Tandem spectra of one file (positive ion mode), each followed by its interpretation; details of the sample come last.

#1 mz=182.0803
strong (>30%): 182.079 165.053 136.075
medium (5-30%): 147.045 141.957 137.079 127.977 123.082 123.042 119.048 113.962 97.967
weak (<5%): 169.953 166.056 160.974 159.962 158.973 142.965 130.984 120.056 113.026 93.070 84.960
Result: Best structure, with high confidence: Tyrosine, NC(Cc1ccc(O)cc1)C(=O)O (C9H11NO3, [M+H]+). Likely class: Carboxylic acids and derivatives. This scan alone may not settle the call. Elutes at 36 s.
Candidates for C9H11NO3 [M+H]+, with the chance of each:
  Tyrosine, NC(Cc1ccc(O)cc1)C(=O)O: 0.91
  something else: 0.09
Assigned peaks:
  m/z 93.070 C7H9+
  m/z 119.048 C8H7O+
  m/z 136.075 C8H10NO+ tyrosine immonium
  m/z 165.053 C9H9O3+
  m/z 182.079 C9H12NO3+ (precursor)

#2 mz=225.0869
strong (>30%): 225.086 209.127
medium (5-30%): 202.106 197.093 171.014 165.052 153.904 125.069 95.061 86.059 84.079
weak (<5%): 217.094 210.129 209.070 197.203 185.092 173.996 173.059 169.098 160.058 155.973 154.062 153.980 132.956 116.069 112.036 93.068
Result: The ion is C10H13N2O4+. This scan alone may not settle the call. Elutes at 41 s.

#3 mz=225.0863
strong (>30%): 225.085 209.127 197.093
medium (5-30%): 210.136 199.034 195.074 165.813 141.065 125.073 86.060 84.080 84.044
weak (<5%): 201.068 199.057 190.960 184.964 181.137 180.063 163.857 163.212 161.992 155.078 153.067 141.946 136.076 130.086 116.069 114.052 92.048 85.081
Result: Tentative composition C10H13N2O4+. Elutes at 41 s.

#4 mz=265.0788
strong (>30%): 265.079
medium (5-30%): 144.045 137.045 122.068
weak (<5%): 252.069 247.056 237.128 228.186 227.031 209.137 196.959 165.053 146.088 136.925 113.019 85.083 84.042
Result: The ion is C10H14N2NaO5+. This ion alone may not settle the call. Elutes at 42 s.

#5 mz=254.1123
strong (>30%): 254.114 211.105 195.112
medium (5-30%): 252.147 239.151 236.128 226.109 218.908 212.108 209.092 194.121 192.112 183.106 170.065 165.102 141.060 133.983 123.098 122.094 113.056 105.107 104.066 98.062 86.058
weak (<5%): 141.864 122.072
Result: Tentative composition C11H16N3O4+. Elutes at 44 s.

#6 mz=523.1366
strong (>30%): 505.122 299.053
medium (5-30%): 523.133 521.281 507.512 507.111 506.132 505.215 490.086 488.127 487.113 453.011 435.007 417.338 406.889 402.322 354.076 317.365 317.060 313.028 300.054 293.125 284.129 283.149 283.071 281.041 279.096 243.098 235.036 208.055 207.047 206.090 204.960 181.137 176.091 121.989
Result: Precursor loses H2O to 505.122, 2 H2O to 487.113. No confident formula. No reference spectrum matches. Elutes at 45 s.

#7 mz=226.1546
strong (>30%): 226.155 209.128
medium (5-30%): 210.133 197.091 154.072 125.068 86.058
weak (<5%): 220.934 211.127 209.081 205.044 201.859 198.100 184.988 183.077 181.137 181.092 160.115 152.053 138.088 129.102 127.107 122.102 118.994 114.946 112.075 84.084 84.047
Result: Likely formula C11H19N3O2 ([M+H]+, ion C11H20N3O2+). This scan alone may not settle the call. Elutes at 46 s.
Assigned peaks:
  m/z 86.058 C4H8NO+
  m/z 129.102 C6H13N2O+
  m/z 154.072 C7H10N2O2+•
  m/z 209.128 C11H17N2O2+
  m/z 226.155 C11H20N3O2+ (precursor)

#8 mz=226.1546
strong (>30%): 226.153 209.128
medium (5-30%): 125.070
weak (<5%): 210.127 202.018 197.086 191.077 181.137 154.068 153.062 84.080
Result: Likely formula C11H19N3O2 ([M+H]+, ion C11H20N3O2+). This scan alone may not settle the call. Elutes at 49 s.
Assigned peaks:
  m/z 84.080 C5H10N+
  m/z 125.070 C6H9N2O+
  m/z 209.128 C11H17N2O2+
  m/z 226.153 C11H20N3O2+ (precursor)

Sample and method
Species: Homo sapiens
Mass spectrometer: maXis impact HD
Preparation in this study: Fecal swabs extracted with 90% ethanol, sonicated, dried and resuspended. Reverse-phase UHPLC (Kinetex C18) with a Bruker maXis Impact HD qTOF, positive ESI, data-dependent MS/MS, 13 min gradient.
Material: stool (fecal swab)
Extract: 90% ethanol-water
Method: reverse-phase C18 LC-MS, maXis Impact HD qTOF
Data set: American Gut Phase 1 - Metabolomics
